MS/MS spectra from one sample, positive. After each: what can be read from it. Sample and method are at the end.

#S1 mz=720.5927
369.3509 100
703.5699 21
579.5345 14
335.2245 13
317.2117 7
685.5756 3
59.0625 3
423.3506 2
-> [M+NH4]+ of C47H74O4; best candidate, uncertain: CCCCCC(O)C=CC1C(=O)C=CC1CC=CCCCC(=O)OC1CCC2(C)C(=CCC3C2CCC2(C)C(C(C)CCCC(C)C)CCC32)C1. Class: Steroids and steroid derivatives. tR 8.9 min.
Possible structures for C47H74O4 [M+NH4]+ (probability): CCCCCC(O)C=CC1C(=O)C=CC1CC=CCCCC(=O)OC1CCC2(C)C(=CCC3C2CCC2(C)C(C(C)CCCC(C)C)CCC32)C1: 0.62; other: 0.38
Annotated peaks: 317.2117 = C20H29O3+; 335.2245 = C23H29NO+•; 369.3509 = C27H45+; 579.5345 = C37H71O4+

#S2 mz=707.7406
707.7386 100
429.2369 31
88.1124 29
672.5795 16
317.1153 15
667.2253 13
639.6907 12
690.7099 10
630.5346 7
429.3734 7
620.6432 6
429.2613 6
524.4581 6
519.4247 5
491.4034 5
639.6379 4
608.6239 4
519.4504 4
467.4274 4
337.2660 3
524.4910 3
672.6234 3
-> Neutral losses: NH3 to 690.7099. By mass alone: 88.1124 C5H14N+. tR 8.9 min.

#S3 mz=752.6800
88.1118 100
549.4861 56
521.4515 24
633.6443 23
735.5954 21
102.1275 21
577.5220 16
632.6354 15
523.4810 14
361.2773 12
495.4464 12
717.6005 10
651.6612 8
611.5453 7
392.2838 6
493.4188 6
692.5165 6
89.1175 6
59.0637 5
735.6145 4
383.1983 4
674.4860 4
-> Ion formula probably C46H90NO6+. tR 8.9 min.
Annotated peaks: 549.4861 = C35H65O4+; 632.6354 = C42H82NO2+; 651.6612 = C43H87O3+

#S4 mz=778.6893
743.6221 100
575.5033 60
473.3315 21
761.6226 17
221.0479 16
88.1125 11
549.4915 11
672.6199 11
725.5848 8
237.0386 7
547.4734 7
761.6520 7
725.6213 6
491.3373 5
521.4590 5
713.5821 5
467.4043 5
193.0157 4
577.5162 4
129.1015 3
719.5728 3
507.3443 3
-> Ion formula probably C48H92NO6+. A better scan would help confirm this. tR 9.0 min.

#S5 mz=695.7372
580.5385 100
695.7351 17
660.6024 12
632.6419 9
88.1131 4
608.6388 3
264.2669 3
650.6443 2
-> Reads as inorganic or metal-containing ion. tR 9.0 min.

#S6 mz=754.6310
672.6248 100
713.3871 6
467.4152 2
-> Candidate ion formulas, none certain: C43H84N3O7+ (71% of fragment height). tR 9.0 min.

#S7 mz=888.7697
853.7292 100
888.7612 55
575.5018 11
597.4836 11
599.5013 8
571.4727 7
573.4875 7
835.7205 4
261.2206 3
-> C55H102NO7+; most likely C55H98O7 as [M+NH4]+. No structure assigned. Class: Glycerolipids. tR 9.0 min.
Annotated peaks: 571.4727 = C37H63O4+; 573.4875 = C37H65O4+; 575.5018 = C37H67O4+; 599.5013 = C39H67O4+; 853.7292 = C55H97O6+; 888.7612 = C55H102NO7+ (precursor)

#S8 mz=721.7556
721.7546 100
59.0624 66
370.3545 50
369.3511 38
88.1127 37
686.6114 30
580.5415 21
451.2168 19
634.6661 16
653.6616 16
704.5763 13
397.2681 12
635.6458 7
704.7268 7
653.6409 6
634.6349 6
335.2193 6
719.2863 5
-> Neutral losses: NH3 to 704.7268. By mass alone: 88.1127 C5H14N+. tR 9.1 min.

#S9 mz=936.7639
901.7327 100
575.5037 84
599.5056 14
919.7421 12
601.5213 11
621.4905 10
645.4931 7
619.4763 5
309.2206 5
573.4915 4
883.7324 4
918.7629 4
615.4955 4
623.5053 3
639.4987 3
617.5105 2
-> Ion formula probably C59H102NO7+. tR 9.1 min.
Annotated peaks: 309.2206 = C22H29O+; 575.5037 = C37H67O4+; 919.7421 = C59H99O7+

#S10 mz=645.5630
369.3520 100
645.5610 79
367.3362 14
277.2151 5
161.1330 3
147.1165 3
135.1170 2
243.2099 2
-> A weak lead: CE 18:4, C45H72O2, [M+H]+. tR 9.1 min.
Annotated peaks: 277.2151 = C18H29O2+; 367.3362 = C27H43+; 369.3520 = C27H45+; 645.5610 = C45H73O2+ (precursor)

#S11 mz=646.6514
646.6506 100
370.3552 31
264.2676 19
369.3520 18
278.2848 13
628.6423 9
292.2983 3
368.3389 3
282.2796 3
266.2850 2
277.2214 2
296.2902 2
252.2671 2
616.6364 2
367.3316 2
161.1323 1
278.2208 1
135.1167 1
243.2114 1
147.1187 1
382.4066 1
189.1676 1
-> Ion formula probably C43H84NO2+. tR 9.1 min.

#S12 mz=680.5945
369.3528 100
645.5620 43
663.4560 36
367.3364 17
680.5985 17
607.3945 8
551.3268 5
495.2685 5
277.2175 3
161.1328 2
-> C45H78NO3+; most likely C45H74O3 as [M+NH4]+. No structure assigned. Class: Steroids and steroid derivatives. tR 9.1 min.
Annotated peaks: 367.3364 = C27H43+; 369.3528 = C27H45+; 645.5620 = C45H73O2+; 680.5985 = C45H78NO3+ (precursor)

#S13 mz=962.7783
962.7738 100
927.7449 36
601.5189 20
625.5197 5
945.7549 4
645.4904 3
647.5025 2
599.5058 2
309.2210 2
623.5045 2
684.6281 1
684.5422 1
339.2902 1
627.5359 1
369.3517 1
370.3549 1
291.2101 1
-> Ion formula probably C59H105NNaO7+. This ion alone may not settle the call. tR 9.3 min.
Annotated peaks: 309.2210 = C22H29O+; 599.5058 = C39H67O4+; 623.5045 = C41H67O4+; 625.5197 = C41H69O4+; 647.5025 = C41H68NaO4+; 945.7549 = C59H102NaO7+; 962.7738 = C59H105NNaO7+ (precursor)

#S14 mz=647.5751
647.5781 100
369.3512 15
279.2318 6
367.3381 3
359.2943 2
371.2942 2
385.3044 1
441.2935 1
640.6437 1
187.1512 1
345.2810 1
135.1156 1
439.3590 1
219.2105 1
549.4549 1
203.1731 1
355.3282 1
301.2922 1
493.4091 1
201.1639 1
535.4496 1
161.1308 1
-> Likely the lipid CE 18:3 (C45H74O2, [M+H]+). A better scan would help confirm this. tR 9.3 min.
Annotated peaks: 219.2105 = C16H27+; 279.2318 = C18H31O2+; 359.2943 = C24H39O2+; 369.3512 = C27H45+; 371.2942 = C25H39O2+; 647.5781 = C45H75O2+ (precursor)

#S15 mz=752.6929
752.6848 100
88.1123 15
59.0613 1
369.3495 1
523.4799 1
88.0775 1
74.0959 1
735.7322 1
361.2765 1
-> By mass alone: 88.1123 C5H14N+, 74.0959 C4H12N+. Candidate ion formulas, none certain: C50H90NO3+ (62% of fragment height). tR 9.3 min.

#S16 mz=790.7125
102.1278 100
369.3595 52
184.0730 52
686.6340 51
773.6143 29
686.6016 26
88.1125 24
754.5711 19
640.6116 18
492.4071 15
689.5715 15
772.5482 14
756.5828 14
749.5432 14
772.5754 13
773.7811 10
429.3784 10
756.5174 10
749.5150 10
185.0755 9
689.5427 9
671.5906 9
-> By mass alone: 102.1278 C6H16N+, 88.1125 C5H14N+. tR 9.3 min.

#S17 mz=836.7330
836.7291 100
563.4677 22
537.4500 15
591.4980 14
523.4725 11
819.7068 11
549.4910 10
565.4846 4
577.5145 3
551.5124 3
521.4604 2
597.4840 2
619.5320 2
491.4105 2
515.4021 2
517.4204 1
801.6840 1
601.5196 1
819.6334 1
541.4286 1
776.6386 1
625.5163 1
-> C51H98NO7+; most likely C51H94O7 as [M+NH4]+. No structure assigned. Class: Glycerolipids. tR 9.3 min.
Annotated peaks: 491.4105 = C31H55O4+; 523.4725 = C33H63O4+; 537.4500 = C33H61O5+; 563.4677 = C35H63O5+; 565.4846 = C35H65O5+; 591.4980 = C37H67O5+; 619.5320 = C39H71O5+; 819.7068 = C51H95O7+; 836.7291 = C51H98NO7+ (precursor)

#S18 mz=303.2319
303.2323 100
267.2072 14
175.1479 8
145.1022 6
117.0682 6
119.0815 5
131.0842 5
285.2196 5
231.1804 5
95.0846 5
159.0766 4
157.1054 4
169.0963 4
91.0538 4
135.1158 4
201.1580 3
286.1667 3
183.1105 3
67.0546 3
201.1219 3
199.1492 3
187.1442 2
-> The ion is C20H31O2+. tR 9.3 min.

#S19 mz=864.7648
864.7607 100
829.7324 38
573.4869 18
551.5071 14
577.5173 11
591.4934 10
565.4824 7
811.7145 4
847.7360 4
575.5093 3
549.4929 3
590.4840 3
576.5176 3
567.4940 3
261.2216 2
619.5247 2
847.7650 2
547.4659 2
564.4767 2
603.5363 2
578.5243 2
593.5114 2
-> The ion is C53H102NO7+. A better scan would help confirm this. tR 9.4 min.

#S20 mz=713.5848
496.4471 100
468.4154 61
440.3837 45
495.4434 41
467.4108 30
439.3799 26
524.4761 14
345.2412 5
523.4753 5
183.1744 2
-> Ion formula probably C47H78NaO3+. This ion alone may not settle the call. Much of the strong signal is not assigned to this ion. tR 9.5 min.

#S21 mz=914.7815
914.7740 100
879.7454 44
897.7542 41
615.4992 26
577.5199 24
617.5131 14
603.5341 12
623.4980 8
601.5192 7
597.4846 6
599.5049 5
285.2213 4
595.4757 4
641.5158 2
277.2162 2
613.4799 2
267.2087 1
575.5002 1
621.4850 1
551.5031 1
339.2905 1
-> Neutral losses: NH3 to 897.7542. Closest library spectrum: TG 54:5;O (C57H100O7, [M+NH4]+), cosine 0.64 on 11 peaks; too weak to name it. tR 9.5 min.

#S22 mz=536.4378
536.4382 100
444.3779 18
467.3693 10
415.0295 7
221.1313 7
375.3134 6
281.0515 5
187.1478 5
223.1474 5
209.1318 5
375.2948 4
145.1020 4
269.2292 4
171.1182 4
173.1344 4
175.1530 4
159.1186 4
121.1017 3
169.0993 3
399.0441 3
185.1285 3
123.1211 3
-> By mass alone: 121.1017 C9H13+. tR 9.5 min.

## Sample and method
Run type: pooled QC
Project: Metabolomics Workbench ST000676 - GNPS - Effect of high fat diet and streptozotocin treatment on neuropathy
